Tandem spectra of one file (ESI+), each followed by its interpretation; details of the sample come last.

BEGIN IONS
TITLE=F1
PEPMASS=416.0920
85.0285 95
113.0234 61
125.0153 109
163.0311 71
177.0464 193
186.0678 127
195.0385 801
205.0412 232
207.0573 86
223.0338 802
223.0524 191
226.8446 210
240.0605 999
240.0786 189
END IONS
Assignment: Precursor loses C6H8O6 to 240.0605. Fragments with one fitting formula: 113.0234 C5H5O3+, 85.0285 C4H5O2+. Energy setting: 30.

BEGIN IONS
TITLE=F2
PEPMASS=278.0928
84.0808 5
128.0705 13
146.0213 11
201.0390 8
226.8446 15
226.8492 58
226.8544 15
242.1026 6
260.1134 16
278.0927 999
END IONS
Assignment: Fragments with one fitting formula: 84.0808 C5H10N+. Energy setting: 30.

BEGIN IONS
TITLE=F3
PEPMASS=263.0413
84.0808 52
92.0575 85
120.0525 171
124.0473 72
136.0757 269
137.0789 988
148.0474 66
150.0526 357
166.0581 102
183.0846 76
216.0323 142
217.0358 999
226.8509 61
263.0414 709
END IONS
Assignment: Composition C9H12NO6S+; not identified further. The selected precursor is its M+1 isotope peak. Energy setting: 30.
